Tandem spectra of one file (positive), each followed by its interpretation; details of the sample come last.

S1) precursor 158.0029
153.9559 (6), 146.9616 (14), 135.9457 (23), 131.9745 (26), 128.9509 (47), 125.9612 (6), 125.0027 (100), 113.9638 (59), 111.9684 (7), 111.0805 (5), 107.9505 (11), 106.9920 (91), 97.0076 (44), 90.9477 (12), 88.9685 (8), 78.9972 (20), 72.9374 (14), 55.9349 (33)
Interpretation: Reads as iron adduct ion (FeC5H10O2+). A better scan would help confirm this. Retention time: 137 s.

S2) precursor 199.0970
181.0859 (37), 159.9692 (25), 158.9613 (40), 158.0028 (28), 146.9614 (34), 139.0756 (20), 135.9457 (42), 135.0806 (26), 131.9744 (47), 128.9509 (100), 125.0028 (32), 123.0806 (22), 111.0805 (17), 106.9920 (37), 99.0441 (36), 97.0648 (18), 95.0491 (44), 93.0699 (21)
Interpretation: Composition C10H15O4+; not identified further. A better scan would help confirm this. Some main peaks are unassigned, so the spectrum may be mixed. Retention time: 129 s.

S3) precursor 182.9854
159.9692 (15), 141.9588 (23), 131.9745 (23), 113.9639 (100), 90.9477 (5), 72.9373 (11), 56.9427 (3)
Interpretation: Reads as inorganic or metal-containing ion. Retention time: 139 s.

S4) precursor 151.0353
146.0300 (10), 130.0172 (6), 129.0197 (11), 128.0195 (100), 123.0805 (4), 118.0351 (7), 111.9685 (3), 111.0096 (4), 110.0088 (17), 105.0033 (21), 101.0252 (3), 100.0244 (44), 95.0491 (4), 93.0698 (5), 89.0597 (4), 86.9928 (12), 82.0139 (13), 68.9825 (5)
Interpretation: Reads as magnesium adduct ion (MgC5H7N2O2+). Retention time: 141 s.

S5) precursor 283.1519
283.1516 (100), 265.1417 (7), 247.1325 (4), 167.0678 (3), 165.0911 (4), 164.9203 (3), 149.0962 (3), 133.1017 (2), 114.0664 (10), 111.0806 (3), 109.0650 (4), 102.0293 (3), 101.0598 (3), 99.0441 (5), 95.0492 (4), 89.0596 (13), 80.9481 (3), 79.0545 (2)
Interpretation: Losses from the precursor: H2O to 265.1417. Fragments with one fitting formula: 133.1017 C10H13+, 114.0664 C4H8N3O+, 111.0806 C7H11O+, 101.0598 C5H9O2+, 99.0441 C5H7O2+, 89.0596 C4H9O2+, 79.0545 C6H7+. Possible markers: 89.0596 (polyethylene glycol unit). Tentative formulas, best first: C11H19N6O3+ (score 0.44, explains 82%). Retention time: 131 s.

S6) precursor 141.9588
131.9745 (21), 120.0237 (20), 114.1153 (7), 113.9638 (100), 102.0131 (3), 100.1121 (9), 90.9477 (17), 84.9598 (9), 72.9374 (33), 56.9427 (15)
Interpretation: Reads as inorganic or metal-containing ion. Retention time: 139 s.

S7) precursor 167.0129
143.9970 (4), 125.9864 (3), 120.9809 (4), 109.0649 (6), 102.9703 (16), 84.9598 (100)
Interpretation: Reads as inorganic or metal-containing ion. Retention time: 140 s.

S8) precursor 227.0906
227.0900 (31, C11H15O5+ (precursor)), 209.0812 (30, C11H13O4+ (loss of H2O)), 181.0863 (15, C10H13O3+ (loss of CH2O2)), 178.0626 (45, C10H10O3+•), 169.1224 (26), 167.0704 (76, C9H11O3+ (loss of C2H4O2)), 166.0627 (17, C9H10O3+•), 153.0911 (33, C9H13O2+ (loss of C2H2O3)), 151.1117 (18), 135.0807 (45, C9H11O+ (loss of C2H4O4)), 125.0601 (19, C7H9O2+), 109.0650 (30, C7H9O+), 107.0856 (15, C8H11+), 99.0441 (100, C5H7O2+), 95.0492 (66, C6H7O+), 93.0699 (18, C7H9+), 90.9767 (31), 71.0495 (15, C4H7O+)
Interpretation: Ion formula probably C11H15O5+. Retention time: 133 s.

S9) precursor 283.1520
283.1516 (100, C13H24NaO5+ (precursor)), 266.1444 (2), 265.1412 (26, C13H22NaO4+ (loss of H2O)), 249.1487 (1), 247.1320 (2), 209.1171 (1, C12H17O3+ (loss of CH7NaO2)), 205.1226 (1, C13H17O2+ (loss of H7NaO3)), 183.1017 (1), 161.0959 (1), 137.0967 (1, C9H13O+), 131.0860 (1), 123.0807 (1, C8H11O+), 101.0599 (1, C5H9O2+), 99.0808 (1), 99.0440 (3, C5H7O2+), 91.8888 (1), 89.0598 (1, C4H9O2+), 70.0654 (1)
Interpretation: Ion C13H24NaO5+, likely [M+Na]+ of C13H24O5; structure open. Retention time: 142 s.

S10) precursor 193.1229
188.9252 (15), 179.0340 (12), 170.9731 (90), 149.0599 (15, C9H9O2+ (loss of C3H8)), 142.9784 (37), 141.9707 (41), 135.0807 (96, C9H11O+ (loss of C3H6O)), 135.0443 (46, C8H7O2+ (loss of C4H10)), 133.1014 (23, C10H13+ (loss of C2H4O2)), 133.0648 (11, C9H9O+ (loss of C3H8O)), 130.0172 (10), 124.9678 (10), 107.0856 (11, C8H11+ (loss of C4H6O2)), 93.0700 (16, C7H9+), 89.0598 (16), 82.9335 (12), 59.0496 (100, C3H7O+), 58.0655 (16)
Interpretation: Ion formula probably C12H17O2+. Retention time: 135 s.

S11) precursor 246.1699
224.9272 (23), 213.1119 (9), 211.1327 (26, C12H19O3+ (loss of H2O + NH3)), 211.0965 (33), 193.0864 (23), 183.1018 (9, C10H15O3+ (loss of C2H9NO)), 169.1221 (11, C10H17O2+ (loss of C2H7NO2)), 165.0912 (11, C10H13O2+ (loss of C2H11NO2)), 154.0944 (10), 153.0911 (75, C9H13O2+ (loss of C3H11NO2)), 151.1122 (11, C10H15O+ (loss of C2H9NO3)), 124.0871 (100), 123.0805 (15, C8H11O+), 119.0856 (15, C9H11+), 109.0649 (13, C7H9O+), 99.0441 (31, C5H7O2+), 95.0491 (88, C6H7O+), 86.0965 (48)
Interpretation: Composition C12H24NO4+; not identified further. Retention time: 129 s.

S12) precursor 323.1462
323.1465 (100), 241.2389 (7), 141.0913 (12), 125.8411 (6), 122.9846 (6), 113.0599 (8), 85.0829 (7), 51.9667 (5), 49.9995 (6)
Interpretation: Ion formula probably C15H24NaO6+. A better scan would help confirm this. Retention time: 132 s.

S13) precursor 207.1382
207.1381 (80, C13H19O2+ (precursor)), 184.9697 (21), 150.0995 (12), 149.0962 (100, C10H13O+ (loss of C3H6O)), 147.1170 (17, C11H15+ (loss of C2H4O2)), 147.0806 (14, C10H11O+ (loss of C3H8O)), 143.9968 (16), 143.1069 (13, C8H15O2+ (loss of C5H4)), 125.9866 (14), 123.1170 (58, C9H15+ (loss of C4H4O2)), 123.0805 (15, C8H11O+ (loss of C5H8O)), 121.1013 (15, C9H13+ (loss of C4H6O2)), 119.0857 (19, C9H11+ (loss of C4H8O2)), 113.1075 (30), 109.1013 (13, C8H13+ (loss of C5H6O2)), 107.0857 (21, C8H11+), 85.0285 (62, C4H5O2+), 84.9597 (44)
Interpretation: Ion C13H19O2+, likely [M+H]+ of C13H18O2; structure open. Retention time: 137 s.

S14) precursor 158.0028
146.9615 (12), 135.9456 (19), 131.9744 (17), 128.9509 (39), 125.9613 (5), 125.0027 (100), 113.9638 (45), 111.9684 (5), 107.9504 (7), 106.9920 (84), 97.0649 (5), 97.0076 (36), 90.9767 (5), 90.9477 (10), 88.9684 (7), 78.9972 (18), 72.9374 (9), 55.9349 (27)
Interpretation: Reads as iron adduct ion (FeC5H10O2+). A better scan would help confirm this. Retention time: 149 s.

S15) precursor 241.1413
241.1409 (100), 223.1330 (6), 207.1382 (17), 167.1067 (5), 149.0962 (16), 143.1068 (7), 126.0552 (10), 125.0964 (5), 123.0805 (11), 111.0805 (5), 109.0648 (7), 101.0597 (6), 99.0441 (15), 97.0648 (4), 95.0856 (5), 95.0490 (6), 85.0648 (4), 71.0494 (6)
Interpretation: Fragments with one fitting formula: 143.1068 C8H15O2+, 101.0597 C5H9O2+, 85.0648 C5H9O+, 71.0494 C4H7O+. Retention time: 141 s.

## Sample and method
Organism or sample type: Homo sapiens
Mass spectrometer: Q Exactive
Preparation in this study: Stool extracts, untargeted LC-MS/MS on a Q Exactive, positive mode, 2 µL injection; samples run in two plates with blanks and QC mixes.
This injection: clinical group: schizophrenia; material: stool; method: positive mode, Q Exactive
Study: Schizophrenia and aging study
